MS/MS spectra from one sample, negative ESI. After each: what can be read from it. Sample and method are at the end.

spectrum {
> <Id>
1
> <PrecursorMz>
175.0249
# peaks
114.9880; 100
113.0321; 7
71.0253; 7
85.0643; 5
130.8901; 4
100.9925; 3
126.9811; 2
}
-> Best ion formula, uncertain: C6H7O6-. This scan alone may not settle the call. Some main peaks are unassigned, so the spectrum may be mixed. Observed at 17.6 min. CE 35.

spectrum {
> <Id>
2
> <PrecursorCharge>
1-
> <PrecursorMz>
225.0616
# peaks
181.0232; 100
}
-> The ion is C7H13O8-. This scan alone may not settle the call. Some main peaks are unassigned, so the spectrum may be mixed. Observed at 17.6 min. CE 35.

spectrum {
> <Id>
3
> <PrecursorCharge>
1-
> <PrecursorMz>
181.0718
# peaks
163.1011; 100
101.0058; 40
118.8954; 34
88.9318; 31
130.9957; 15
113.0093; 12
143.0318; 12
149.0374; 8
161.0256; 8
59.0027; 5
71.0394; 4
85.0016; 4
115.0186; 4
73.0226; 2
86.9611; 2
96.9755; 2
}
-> Best ion formula, uncertain: C6H13O6-. Some main peaks are unassigned, so the spectrum may be mixed. Observed at 17.7 min. CE 35.

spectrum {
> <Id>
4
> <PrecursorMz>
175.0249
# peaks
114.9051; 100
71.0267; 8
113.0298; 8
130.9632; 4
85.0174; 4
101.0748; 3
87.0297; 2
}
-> Best ion formula, uncertain: C6H7O6-. This scan alone may not settle the call. Some main peaks are unassigned, so the spectrum may be mixed. Observed at 17.7 min. CE 35.

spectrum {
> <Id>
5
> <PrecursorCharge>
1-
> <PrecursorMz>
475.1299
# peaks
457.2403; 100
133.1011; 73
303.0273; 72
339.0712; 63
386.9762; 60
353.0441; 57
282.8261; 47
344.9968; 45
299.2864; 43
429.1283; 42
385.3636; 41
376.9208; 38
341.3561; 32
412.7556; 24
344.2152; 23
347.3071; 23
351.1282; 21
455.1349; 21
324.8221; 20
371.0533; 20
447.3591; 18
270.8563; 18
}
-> Best ion formula, uncertain: C16H27O16-. Some main peaks are unassigned, so the spectrum may be mixed. Observed at 17.8 min. CE 35.

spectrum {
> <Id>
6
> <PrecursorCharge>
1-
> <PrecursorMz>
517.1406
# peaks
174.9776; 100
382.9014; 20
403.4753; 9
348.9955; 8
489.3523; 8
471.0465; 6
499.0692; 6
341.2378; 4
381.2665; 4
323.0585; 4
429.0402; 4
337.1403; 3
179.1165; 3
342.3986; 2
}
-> Best ion formula, uncertain: C18H29O17-. This scan alone may not settle the call. Some main peaks are unassigned, so the spectrum may be mixed. Observed at 17.9 min. CE 35.

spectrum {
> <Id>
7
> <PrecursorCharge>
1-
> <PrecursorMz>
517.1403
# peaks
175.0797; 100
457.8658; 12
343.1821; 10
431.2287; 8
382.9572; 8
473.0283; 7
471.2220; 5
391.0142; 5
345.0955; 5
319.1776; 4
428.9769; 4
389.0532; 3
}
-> Best ion formula, uncertain: C18H29O17-. This scan alone may not settle the call. Some main peaks are unassigned, so the spectrum may be mixed. Observed at 17.9 min. CE 35.

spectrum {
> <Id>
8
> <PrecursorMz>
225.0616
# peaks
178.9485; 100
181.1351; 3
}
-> Best ion formula, uncertain: C7H13O8-. This scan alone may not settle the call. Some main peaks are unassigned, so the spectrum may be mixed. Observed at 18.0 min. CE 35.

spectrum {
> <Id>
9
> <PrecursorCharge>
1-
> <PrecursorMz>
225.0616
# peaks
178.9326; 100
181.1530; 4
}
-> Best ion formula, uncertain: C7H13O8-. This scan alone may not settle the call. Some main peaks are unassigned, so the spectrum may be mixed. Observed at 18.0 min. CE 35.

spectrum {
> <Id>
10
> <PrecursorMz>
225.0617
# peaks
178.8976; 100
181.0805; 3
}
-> Best ion formula, uncertain: C7H13O8-. This scan alone may not settle the call. Some main peaks are unassigned, so the spectrum may be mixed. Observed at 18.1 min. CE 35.

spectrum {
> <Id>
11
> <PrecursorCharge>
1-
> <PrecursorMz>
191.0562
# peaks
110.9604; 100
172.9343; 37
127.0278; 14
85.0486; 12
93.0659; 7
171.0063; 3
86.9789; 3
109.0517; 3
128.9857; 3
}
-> Best ion formula, uncertain: C7H11O6-. This scan alone may not settle the call. Some main peaks are unassigned, so the spectrum may be mixed. Observed at 18.1 min. CE 35.

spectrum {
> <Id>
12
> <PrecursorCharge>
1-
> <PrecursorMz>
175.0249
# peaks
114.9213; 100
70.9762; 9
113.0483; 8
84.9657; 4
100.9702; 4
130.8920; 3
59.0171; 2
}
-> Best ion formula, uncertain: C6H7O6-. Some main peaks are unassigned, so the spectrum may be mixed. Observed at 18.2 min. CE 35.

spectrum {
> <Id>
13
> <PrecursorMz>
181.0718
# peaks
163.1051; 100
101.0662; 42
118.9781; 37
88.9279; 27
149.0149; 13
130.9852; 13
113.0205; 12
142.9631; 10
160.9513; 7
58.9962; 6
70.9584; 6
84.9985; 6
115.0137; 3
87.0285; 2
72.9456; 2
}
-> Best ion formula, uncertain: C6H13O6-. Some main peaks are unassigned, so the spectrum may be mixed. Observed at 18.2 min. CE 35.

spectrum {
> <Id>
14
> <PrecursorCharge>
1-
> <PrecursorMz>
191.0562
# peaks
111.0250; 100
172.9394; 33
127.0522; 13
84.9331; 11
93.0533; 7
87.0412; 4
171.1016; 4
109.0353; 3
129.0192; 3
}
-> Best ion formula, uncertain: C7H11O6-. This scan alone may not settle the call. Some main peaks are unassigned, so the spectrum may be mixed. Observed at 18.2 min. CE 35.

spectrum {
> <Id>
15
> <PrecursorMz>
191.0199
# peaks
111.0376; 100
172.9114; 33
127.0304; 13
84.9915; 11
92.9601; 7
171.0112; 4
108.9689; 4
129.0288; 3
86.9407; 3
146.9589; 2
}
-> Best ion formula, uncertain: C6H7O7-. This scan alone may not settle the call. Some main peaks are unassigned, so the spectrum may be mixed. The spectrum may be mixed. Observed at 18.2 min. CE 35.

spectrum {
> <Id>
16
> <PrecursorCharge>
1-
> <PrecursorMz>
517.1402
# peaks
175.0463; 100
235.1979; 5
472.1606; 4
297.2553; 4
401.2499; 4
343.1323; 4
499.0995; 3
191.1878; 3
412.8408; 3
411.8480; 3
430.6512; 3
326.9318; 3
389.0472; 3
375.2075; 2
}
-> Formula candidates: C23H25N4O8S- (49% of fragment height). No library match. Observed at 18.3 min. CE 35.

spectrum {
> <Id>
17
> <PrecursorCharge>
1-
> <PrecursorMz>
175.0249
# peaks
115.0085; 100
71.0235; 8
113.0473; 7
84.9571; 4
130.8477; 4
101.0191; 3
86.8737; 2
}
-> Tentatively Ascorbic acid, O=C1OC(C(O)CO)C(O)=C1O (C6H8O6, [M-H]-). Some main peaks are unassigned, so the spectrum may be mixed. Observed at 18.3 min. CE 35.

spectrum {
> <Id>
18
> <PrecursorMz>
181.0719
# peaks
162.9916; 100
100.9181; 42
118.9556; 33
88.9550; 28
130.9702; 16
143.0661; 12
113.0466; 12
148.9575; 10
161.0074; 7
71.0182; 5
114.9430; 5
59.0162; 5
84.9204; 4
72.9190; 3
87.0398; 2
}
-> Best ion formula, uncertain: C6H13O6-. Some main peaks are unassigned, so the spectrum may be mixed. Observed at 18.4 min. CE 35.

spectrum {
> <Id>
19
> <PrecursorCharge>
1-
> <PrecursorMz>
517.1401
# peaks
174.9887; 100 C5H3O7-
470.9696; 15
473.1865; 7
388.9788; 6
429.0339; 4
483.1399; 3
341.0721; 3
250.9161; 2
368.6702; 2
348.9454; 2
401.3066; 2
}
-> Best ion formula, uncertain: C18H29O17-. This scan alone may not settle the call. (p = 0.70). Observed at 18.4 min. CE 35.

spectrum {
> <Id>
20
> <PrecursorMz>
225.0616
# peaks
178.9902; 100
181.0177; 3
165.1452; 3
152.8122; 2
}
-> Best ion formula, uncertain: C7H13O8-. Another ion of the same compound would help confirm this. Some main peaks are unassigned, so the spectrum may be mixed. Observed at 18.5 min. CE 35.

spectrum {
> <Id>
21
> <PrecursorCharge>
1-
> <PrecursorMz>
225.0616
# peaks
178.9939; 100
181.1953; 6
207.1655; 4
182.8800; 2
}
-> Best ion formula, uncertain: C7H13O8-. This scan alone may not settle the call. Some main peaks are unassigned, so the spectrum may be mixed. Observed at 18.6 min. CE 35.

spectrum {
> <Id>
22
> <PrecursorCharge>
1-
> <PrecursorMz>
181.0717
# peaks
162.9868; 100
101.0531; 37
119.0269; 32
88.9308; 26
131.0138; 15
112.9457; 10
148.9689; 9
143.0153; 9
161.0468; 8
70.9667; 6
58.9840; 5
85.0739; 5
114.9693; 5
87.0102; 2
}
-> Best ion formula, uncertain: C6H13O6-. Some main peaks are unassigned, so the spectrum may be mixed. Observed at 18.8 min. CE 35.

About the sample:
Listed for the study as a whole: Petroselinum crispum, blank sample
Mass spectrometer: LTQ-FT (Thermo Fisher Scientific)
This injection: cultivar: Paramount; organism: Petroselinum crispum; treatment: greenhouse grown, 15N labeled; tissue: shoot
Title: LC-MS analysis of parsley
Repository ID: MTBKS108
